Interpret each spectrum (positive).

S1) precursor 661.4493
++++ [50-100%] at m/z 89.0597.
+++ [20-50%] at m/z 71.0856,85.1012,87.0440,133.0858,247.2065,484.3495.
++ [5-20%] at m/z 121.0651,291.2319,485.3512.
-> Tentatively CCCCCCCCCc1ccc(OCCOCCOCCOCCOCCOCCOCCOCCOCCOCCO)cc1 or a related isomer (C35H64O11, [M+H]+). Estimated probability 0.52. It comes off at 7.8 min.
Peak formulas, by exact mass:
m/z 71.0856 C5H11+
m/z 85.1012 C6H13+
m/z 87.0440 C4H7O2+
m/z 89.0597 C4H9O2+
m/z 121.0651 C8H9O+
m/z 133.0858 C6H13O3+
m/z 291.2319 C19H31O2+
Chance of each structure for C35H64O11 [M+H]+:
0.33 CCCCCCCCCc1ccc(OCCOCCOCCOCCOCCOCCOCCOCCOCCOCCO)cc1
0.08 CC(C)CC(C)CC(C)c1ccc(OCCOCCOCCOCCOCCOCCOCCOCCOCCOCCO)cc1
0.06 CC(C)C(C)CC(C)(C)c1ccc(OCCOCCOCCOCCOCCOCCOCCOCCOCCOCCO)cc1
0.04 CCCCCCC(C)(C)c1ccc(OCCOCCOCCOCCOCCOCCOCCOCCOCCOCCO)cc1
0.03 CCCCCCCCCc1ccccc1OCCOCCOCCOCCOCCOCCOCCOCCOCCOCCO
0.46 not listed

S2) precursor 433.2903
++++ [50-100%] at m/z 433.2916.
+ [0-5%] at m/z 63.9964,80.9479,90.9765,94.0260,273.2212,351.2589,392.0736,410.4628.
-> Best ion formula, uncertain: C24H42NaO5+. A better scan would help confirm this. It comes off at 8.2 min.

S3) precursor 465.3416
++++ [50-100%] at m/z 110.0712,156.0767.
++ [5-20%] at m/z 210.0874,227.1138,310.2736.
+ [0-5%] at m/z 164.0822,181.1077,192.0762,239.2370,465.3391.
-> Tentatively CCCCCCCCCCCCCCCC(=O)NCCC(=O)NC(Cc1cnc[nH]1)C(=O)O or a related isomer (C25H44N4O4, [M+H]+). Estimated probability 0.68. It comes off at 6.2 min.
Peak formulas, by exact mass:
m/z 110.0712 C5H8N3+
m/z 156.0767 C6H10N3O2+
m/z 210.0874 C9H12N3O3+
m/z 227.1138 C9H15N4O3+
m/z 310.2736 C19H36NO2+
m/z 465.3391 C25H45N4O4+ precursor
Chance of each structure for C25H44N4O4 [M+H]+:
0.68 CCCCCCCCCCCCCCCC(=O)NCCC(=O)NC(Cc1cnc[nH]1)C(=O)O
0.32 not listed

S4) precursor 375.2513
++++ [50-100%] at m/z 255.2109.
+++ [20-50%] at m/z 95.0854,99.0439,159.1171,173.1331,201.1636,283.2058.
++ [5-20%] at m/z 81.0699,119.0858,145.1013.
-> Best ion formula, uncertain: C23H35O4+. This ion alone may not settle the call. Estimated probability 0.72. It comes off at 5.5 min.
Peak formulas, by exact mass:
m/z 81.0699 C6H9+
m/z 95.0854 C7H11+
m/z 99.0439 C5H7O2+
m/z 119.0858 C9H11+
m/z 145.1013 C11H13+
m/z 159.1171 C12H15+
m/z 173.1331 C13H17+
m/z 201.1636 C15H21+
m/z 255.2109 C19H27+
m/z 283.2058 C20H27O+ loss of C3H8O3

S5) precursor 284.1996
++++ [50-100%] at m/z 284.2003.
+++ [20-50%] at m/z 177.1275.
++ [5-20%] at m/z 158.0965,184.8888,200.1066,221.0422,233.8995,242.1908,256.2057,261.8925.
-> Ion C19H26NO+, likely [M+H]+ of C19H25NO; structure open. Estimated probability 0.77. It comes off at 6.8 min.
Peak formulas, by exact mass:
m/z 158.0965 C11H12N+
m/z 177.1275 C12H17O+
m/z 200.1066 C13H14NO+ loss of C6H12
m/z 242.1908 C17H24N+ loss of C2H2O
m/z 256.2057 C18H26N+ loss of CO
m/z 284.2003 C19H26NO+ precursor

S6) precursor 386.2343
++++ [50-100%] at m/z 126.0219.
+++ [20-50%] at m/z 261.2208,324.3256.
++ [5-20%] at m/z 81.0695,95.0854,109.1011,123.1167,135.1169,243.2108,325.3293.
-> Tentatively the lipid FA 18:3 amide of taurine (C20H35NO4S, [M+H]+). Estimated probability 0.93. It comes off at 7.1 min.
Peak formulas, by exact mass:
m/z 81.0695 C6H9+
m/z 95.0854 C7H11+
m/z 109.1011 C8H13+
m/z 123.1167 C9H15+
m/z 126.0219 C2H8NO3S+
m/z 135.1169 C10H15+
m/z 243.2108 C18H27+
m/z 261.2208 C18H29O+

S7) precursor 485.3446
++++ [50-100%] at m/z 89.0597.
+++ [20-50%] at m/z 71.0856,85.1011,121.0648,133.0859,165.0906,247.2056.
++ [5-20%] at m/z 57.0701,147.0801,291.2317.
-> Tentatively CCCCCCCCCc1ccc(OCCOCCOCCOCCOCCOCCO)cc1 or a related isomer (C27H48O7, [M+H]+). Estimated probability 0.53. It comes off at 7.8 min.
Peak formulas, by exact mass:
m/z 57.0701 C4H9+
m/z 71.0856 C5H11+
m/z 85.1011 C6H13+
m/z 121.0648 C8H9O+
m/z 147.0801 C10H11O+
m/z 165.0906 C10H13O2+
m/z 247.2056 C17H27O+
m/z 291.2317 C19H31O2+
Chance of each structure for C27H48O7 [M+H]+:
0.32 CCCCCCCCCc1ccc(OCCOCCOCCOCCOCCOCCO)cc1
0.12 CCCCCCC(C)(C)c1ccc(OCCOCCOCCOCCOCCOCCO)cc1
0.04 CCC(C)CCC(CC)c1ccc(OCCOCCOCCOCCOCCOCCO)cc1
0.52 not listed

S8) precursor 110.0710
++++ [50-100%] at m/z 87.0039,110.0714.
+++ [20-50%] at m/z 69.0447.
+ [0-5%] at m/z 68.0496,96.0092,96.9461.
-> Composition C5H8N3+; not identified further. A better scan would help confirm this. It comes off at 8.3 min.

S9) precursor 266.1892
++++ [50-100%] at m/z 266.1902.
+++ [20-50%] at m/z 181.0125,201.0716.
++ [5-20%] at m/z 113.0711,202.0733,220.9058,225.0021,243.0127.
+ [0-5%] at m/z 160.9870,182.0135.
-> Best ion formula, uncertain: C19H24N+. This ion alone may not settle the call. Much of the strong signal is not assigned to this ion. It comes off at 6.8 min.

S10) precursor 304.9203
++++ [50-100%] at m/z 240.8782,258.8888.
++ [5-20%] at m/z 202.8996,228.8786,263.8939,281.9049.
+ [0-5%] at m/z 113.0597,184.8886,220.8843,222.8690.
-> Likely inorganic or metal-containing ion. Estimated probability 0.80. It comes off at 12.0 min.

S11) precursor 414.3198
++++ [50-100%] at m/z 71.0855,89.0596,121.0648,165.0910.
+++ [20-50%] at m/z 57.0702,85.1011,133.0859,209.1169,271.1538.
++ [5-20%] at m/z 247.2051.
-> Tentatively nonoxynol 4, CCCCCCCCCc1ccc(OCCOCCOCCOCCO)cc1 or a related isomer (C23H40O5, [M+NH4]+). Estimated probability 0.51. It comes off at 7.8 min.
Peak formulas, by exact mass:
m/z 57.0702 C4H9+
m/z 71.0855 C5H11+
m/z 85.1011 C6H13+
m/z 121.0648 C8H9O+
m/z 165.0910 C10H13O2+
m/z 209.1169 C12H17O3+
m/z 271.1538 C14H23O5+
Chance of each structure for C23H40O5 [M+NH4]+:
0.30 CCCCCCC(C)(C)c1ccc(OCCOCCOCCOCCO)cc1
0.15 nonoxynol 4, CCCCCCCCCc1ccc(OCCOCCOCCOCCO)cc1
0.55 not listed

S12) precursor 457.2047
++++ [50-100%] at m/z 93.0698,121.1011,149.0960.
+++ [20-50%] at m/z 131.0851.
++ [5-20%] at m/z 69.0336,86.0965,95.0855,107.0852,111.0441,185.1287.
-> Low-mass fragments fit 149.0960 C10H13O+, 131.0851 C10H11+, 121.1011 C9H13+, 111.0441 C6H7O2+, 107.0852 C8H11+, 95.0855 C7H11+, 93.0698 C7H9+, 86.0965 C5H12N+, 69.0336 C4H5O+. It comes off at 5.9 min.

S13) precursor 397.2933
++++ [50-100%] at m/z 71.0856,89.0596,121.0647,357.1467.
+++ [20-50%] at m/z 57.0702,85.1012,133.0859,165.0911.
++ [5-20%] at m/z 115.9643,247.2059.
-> Tentatively nonoxynol 4, CCCCCCCCCc1ccc(OCCOCCOCCOCCO)cc1 or a related isomer (C23H40O5, [M+H]+). Estimated probability 0.51. It comes off at 7.8 min.
Peak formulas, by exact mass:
m/z 57.0702 C4H9+
m/z 71.0856 C5H11+
m/z 85.1012 C6H13+
m/z 121.0647 C8H9O+
m/z 165.0911 C10H13O2+
m/z 247.2059 C17H27O+
Chance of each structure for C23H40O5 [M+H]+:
0.17 CCCCCCC(C)(C)c1ccc(OCCOCCOCCOCCO)cc1
0.15 nonoxynol 4, CCCCCCCCCc1ccc(OCCOCCOCCOCCO)cc1
0.68 not listed

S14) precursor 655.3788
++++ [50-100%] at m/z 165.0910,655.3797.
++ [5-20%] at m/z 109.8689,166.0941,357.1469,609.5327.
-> Tentatively Nonoxynol-9, CCCCCCCCCc1ccc(OCCOCCOCCOCCOCCOCCOCCOCCOCCO)cc1 (C33H60O10, [M+K]+). This ion alone may not settle the call. Estimated probability 0.50. It comes off at 7.8 min.
Peak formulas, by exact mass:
m/z 165.0910 C10H13O2+
m/z 357.1469 C19H26KO4+
m/z 655.3797 C33H60KO10+ precursor

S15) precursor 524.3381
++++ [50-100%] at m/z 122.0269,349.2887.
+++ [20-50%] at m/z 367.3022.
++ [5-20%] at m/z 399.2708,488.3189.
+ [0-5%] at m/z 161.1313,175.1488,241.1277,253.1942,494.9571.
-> Ion C29H50NO5S+, likely [M+H]+ of C29H49NO5S; structure open. Likely class: Steroids and steroid derivatives. Estimated probability 0.77. It comes off at 5.3 min.
Peak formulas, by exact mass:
m/z 122.0269 C3H8NO2S+
m/z 253.1942 C19H25+
m/z 349.2887 C26H37+
m/z 367.3022 C23H43OS+
m/z 399.2708 C26H39OS+
m/z 488.3189 C29H46NO3S+ loss of 2 H2O

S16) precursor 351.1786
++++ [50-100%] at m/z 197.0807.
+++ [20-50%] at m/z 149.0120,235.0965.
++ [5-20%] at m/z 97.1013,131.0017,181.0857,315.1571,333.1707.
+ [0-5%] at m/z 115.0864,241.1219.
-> Ion C19H27O6+, likely [M+H]+ of C19H26O6; structure open. Estimated probability 0.82. It comes off at 6.2 min.
Peak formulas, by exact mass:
m/z 97.1013 C7H13+
m/z 181.0857 C10H13O3+
m/z 197.0807 C10H13O4+
m/z 235.0965 C13H15O4+
m/z 241.1219 C16H17O2+

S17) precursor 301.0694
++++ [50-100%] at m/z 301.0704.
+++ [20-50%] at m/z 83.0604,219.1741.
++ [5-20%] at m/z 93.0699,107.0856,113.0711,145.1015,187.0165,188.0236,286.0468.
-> Low-mass fragments fit 145.1015 C11H13+, 113.0711 C5H9N2O+, 107.0856 C8H11+, 93.0699 C7H9+, 83.0604 C4H7N2+. It comes off at 5.0 min.

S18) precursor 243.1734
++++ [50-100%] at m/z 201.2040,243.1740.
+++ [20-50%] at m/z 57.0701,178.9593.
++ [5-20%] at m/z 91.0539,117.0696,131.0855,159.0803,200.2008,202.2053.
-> Best ion formula, uncertain: C17H23O+. It comes off at 6.8 min.

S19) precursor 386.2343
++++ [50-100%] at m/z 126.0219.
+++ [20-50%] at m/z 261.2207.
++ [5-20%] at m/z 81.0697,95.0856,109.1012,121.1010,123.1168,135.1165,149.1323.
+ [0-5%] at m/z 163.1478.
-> Tentatively the lipid FA 18:3 amide of taurine (C20H35NO4S, [M+H]+). Estimated probability 0.93. It comes off at 5.6 min.
Peak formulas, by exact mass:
m/z 81.0697 C6H9+
m/z 95.0856 C7H11+
m/z 109.1012 C8H13+
m/z 121.1010 C9H13+
m/z 123.1168 C9H15+
m/z 126.0219 C2H8NO3S+
m/z 135.1165 C10H15+
m/z 149.1323 C11H17+
m/z 261.2207 C18H29O+

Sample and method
Sample origin: Ursus thibetanus
Mass spectrometer: Q Exactive
Material: feces
Extract: 50% methanol
Method: LC-MS/MS, Q Exactive, DDA
Project: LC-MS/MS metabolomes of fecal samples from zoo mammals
